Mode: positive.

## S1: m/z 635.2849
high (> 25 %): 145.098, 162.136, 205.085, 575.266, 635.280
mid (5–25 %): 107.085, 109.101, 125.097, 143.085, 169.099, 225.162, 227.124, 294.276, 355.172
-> Fragments with one fitting formula: 125.097 C8H13O+, 109.101 C8H13+. No formula scored well. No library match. tR 14.4 min.

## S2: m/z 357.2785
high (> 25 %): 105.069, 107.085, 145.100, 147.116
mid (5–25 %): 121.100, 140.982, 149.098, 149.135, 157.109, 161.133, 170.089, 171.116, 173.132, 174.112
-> Ion formula probably C24H37O2+. tR 14.3 min.
Annotated peaks: 105.069 = C8H9+ | 107.085 = C8H11+ | 145.100 = C11H13+ | 147.116 = C11H15+ | 161.133 = C12H17+ loss of C12H20O2 | 171.116 = C13H15+ loss of C11H22O2 | 173.132 = C13H17+ loss of C11H20O2

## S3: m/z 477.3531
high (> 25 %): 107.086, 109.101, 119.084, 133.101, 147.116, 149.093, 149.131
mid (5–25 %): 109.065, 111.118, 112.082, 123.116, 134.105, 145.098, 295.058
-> Fragments with one fitting formula: 123.116 C9H15+, 109.101 C8H13+, 107.086 C8H11+. Tentative formulas, best first: C24H49N2O7+, score 0.18. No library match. tR 14.7 min.

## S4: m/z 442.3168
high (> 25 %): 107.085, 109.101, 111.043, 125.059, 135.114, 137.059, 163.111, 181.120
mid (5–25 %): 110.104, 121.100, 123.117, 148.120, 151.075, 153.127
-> Ion formula probably C24H44NO6+. tR 14.3 min.
Annotated peaks: 107.085 = C8H11+ | 109.101 = C8H13+ | 111.043 = C6H7O2+ | 123.117 = C9H15+ | 125.059 = C7H9O2+ | 137.059 = C8H9O2+ | 151.075 = C9H11O2+ | 153.127 = C10H17O+ | 163.111 = C11H15O+ | 181.120 = C11H17O2+

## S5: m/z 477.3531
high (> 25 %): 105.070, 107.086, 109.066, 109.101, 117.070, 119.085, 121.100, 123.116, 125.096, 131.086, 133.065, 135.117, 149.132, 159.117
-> Fragments with one fitting formula: 159.117 C12H15+, 135.117 C10H15+, 131.086 C10H11+, 117.070 C9H9+, 109.101 C8H13+, 107.086 C8H11+, 105.070 C8H9+. No formula scored well. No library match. tR 14.7 min.

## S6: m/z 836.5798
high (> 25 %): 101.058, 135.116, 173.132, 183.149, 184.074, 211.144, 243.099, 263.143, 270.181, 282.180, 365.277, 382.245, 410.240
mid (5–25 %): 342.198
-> Fragments with one fitting formula: 173.132 C13H17+, 135.116 C10H15+. No formula scored well. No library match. tR 14.4 min.

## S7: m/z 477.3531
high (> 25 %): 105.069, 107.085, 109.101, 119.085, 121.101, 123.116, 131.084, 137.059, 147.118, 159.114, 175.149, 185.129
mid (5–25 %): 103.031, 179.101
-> Fragments with one fitting formula: 123.116 C9H15+, 119.085 C9H11+, 109.101 C8H13+. No formula scored well. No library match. tR 14.1 min.

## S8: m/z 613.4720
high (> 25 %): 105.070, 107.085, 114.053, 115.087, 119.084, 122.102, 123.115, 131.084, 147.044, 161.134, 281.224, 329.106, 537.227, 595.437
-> Fragments with one fitting formula: 115.087 C5H11N2O+, 105.070 C8H9+. No formula scored well. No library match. tR 14.7 min.

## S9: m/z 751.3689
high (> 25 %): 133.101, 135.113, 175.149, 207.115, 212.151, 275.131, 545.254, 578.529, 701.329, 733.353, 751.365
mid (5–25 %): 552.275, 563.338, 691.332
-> Ion formula probably C43H51N4O8+. tR 14.5 min.
Annotated peaks: 135.113 = C5H15N2O2+ | 175.149 = C13H19+ | 207.115 = C16H15+ | 552.275 = C35H38NO5+ loss of C8H13N3O3 | 691.332 = C42H47N2O7+ loss of CH4N2O | 701.329 = C42H45N4O6+ loss of CH6O2 | 733.353 = C43H49N4O7+ loss of H2O | 751.365 = C43H51N4O8+ (precursor)

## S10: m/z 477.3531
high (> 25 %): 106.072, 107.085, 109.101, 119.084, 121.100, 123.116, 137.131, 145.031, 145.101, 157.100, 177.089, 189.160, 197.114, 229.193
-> Fragments with one fitting formula: 157.100 C12H13+, 145.101 C11H13+, 123.116 C9H15+, 109.101 C8H13+, 107.085 C8H11+. Tentative formulas, best first: C24H49N2O7+, score 0.27. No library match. tR 14.6 min.

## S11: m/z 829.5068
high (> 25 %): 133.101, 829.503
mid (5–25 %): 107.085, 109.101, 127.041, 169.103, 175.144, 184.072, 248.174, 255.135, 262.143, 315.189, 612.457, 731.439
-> Fragments with one fitting formula: 109.101 C8H13+. No formula scored well. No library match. tR 14.7 min.

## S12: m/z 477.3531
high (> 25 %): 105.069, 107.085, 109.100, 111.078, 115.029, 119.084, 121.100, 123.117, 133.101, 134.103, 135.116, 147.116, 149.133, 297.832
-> Fragments with one fitting formula: 149.133 C11H17+, 123.117 C9H15+, 107.085 C8H11+, 105.069 C8H9+. Tentative formulas, best first: C24H49N2O7+, score 0.20. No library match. tR 14.3 min.

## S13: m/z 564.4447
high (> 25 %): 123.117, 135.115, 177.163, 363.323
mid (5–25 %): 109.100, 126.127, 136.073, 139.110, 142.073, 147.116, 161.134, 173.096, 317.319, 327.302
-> Fragments with one fitting formula: 126.127 C8H16N+, 123.117 C9H15+. No formula scored well. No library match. tR 14.4 min.

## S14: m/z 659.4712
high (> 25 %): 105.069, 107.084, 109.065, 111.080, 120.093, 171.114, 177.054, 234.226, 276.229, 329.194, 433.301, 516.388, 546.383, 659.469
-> Fragments with one fitting formula: 105.069 C8H9+. No formula scored well. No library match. tR 14.5 min.

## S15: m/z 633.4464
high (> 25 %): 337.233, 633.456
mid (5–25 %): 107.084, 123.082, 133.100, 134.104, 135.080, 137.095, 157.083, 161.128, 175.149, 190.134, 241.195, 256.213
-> No formula scored well. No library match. tR 14.7 min.

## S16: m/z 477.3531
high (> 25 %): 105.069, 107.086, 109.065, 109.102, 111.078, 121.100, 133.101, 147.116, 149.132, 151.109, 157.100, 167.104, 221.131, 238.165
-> Fragments with one fitting formula: 109.102 C8H13+, 107.086 C8H11+, 105.069 C8H9+. No formula scored well. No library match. tR 14.8 min.

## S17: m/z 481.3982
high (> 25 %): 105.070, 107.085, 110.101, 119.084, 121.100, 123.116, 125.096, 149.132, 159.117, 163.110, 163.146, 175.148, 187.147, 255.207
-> Fragments with one fitting formula: 159.117 C12H15+, 123.116 C9H15+, 107.085 C8H11+, 105.070 C8H9+. No formula scored well. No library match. tR 14.7 min.

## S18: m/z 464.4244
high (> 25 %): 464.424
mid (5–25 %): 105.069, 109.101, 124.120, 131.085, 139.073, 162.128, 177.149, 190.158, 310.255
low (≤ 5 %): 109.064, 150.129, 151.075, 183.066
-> Fragments with one fitting formula: 162.128 C11H16N+, 131.085 C10H11+, 109.101 C8H13+, 105.069 C8H9+. No formula scored well. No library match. tR 14.2 min.

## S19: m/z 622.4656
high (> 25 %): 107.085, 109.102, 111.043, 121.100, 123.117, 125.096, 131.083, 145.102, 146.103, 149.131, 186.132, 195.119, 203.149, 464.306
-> Ion formula probably C36H64NO7+. tR 14.1 min.
Annotated peaks: 107.085 = C8H11+ | 109.102 = C8H13+ | 111.043 = C6H7O2+ | 123.117 = C9H15+ | 125.096 = C8H13O+ | 145.102 = C11H13+ | 149.131 = C11H17+

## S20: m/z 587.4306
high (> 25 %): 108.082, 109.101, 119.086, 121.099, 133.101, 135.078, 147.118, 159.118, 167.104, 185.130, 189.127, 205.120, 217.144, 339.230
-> Fragments with one fitting formula: 119.086 C9H11+, 109.101 C8H13+. No formula scored well. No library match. tR 14.7 min.

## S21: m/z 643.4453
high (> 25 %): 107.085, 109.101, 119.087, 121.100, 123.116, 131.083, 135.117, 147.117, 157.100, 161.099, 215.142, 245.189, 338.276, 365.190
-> Fragments with one fitting formula: 147.117 C11H15+, 135.117 C10H15+, 123.116 C9H15+, 109.101 C8H13+, 107.085 C8H11+. No formula scored well. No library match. tR 14.5 min.

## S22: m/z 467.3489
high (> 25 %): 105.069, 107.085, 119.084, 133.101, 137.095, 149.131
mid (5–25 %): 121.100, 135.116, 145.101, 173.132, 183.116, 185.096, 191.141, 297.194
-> Fragments with one fitting formula: 173.132 C13H17+, 145.101 C11H13+, 135.116 C10H15+. Tentative formulas, best first: C26H47N2O5+, score 0.27. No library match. tR 14.2 min.

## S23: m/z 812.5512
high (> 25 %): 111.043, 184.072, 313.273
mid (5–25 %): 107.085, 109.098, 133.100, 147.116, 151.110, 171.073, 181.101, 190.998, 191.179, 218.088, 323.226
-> No formula scored well. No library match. tR 14.4 min.

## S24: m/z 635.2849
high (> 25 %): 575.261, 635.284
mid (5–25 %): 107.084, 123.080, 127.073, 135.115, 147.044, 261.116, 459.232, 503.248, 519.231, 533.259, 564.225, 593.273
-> Mass differences fit C2H2O to 593.273, C2H4O2 to 575.261. No formula scored well. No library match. tR 14.3 min.

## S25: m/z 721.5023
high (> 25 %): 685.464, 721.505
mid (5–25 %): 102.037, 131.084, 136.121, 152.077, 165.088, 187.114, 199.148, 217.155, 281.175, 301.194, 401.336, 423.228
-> Ion formula probably C36H74NaO12+. Another ion of the same compound would help confirm this. tR 14.7 min.

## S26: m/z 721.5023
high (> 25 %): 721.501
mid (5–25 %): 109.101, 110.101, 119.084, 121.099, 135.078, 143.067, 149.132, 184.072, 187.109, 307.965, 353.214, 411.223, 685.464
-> Fragments with one fitting formula: 149.132 C11H17+, 109.101 C8H13+. No formula scored well. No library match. tR 14.6 min.

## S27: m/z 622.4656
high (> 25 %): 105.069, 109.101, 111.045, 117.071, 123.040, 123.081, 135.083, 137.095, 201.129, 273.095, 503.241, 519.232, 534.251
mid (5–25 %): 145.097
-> Fragments with one fitting formula: 123.081 C8H11O+, 117.071 C9H9+, 109.101 C8H13+, 105.069 C8H9+. No formula scored well. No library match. tR 14.6 min.

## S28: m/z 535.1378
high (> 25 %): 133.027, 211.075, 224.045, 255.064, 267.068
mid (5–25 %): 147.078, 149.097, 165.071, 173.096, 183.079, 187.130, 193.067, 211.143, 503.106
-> Fragments with one fitting formula: 149.097 C10H13O+. No formula scored well. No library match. tR 14.3 min.

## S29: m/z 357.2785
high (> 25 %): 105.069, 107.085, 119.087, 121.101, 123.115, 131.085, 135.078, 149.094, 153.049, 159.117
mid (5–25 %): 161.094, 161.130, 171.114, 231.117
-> Ion formula probably C24H37O2+. This scan alone may not settle the call. tR 14.2 min.
Chance of each structure for C24H36O2 [M+H]+: CC(C)=CCCC(C)=CCCC(C)=CCC(C)=CCCC1=CC(=O)OC1: 0.05 | CC(=O)C1CCC2(C)C3CC=C4C(C)(C)C(O)=CCC4(C)C3CCC12C: 0.04 | CC(C)=CCCC(=O)C1(CC=C(C)C)CC(CC=C(C)C)C(C)=CC1=O: 0.03 | other: 0.88
Annotated peaks: 105.069 = C8H9+ | 107.085 = C8H11+ | 123.115 = C9H15+ | 131.085 = C10H11+ | 159.117 = C12H15+ loss of C12H22O2 | 161.094 = C11H13O+ loss of C13H24O

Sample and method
Sample origin: Oldenlandia diffusa
Instrument: 6545 Q-TOF LC/MS
Preparation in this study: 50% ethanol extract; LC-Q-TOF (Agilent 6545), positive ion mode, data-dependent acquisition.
Extract: 50% ethanol
Material: herbal medicine (traditional Chinese medicine) extract
Data set: TCM BHSSC 50% EtOH extract Positive ion data
Accession: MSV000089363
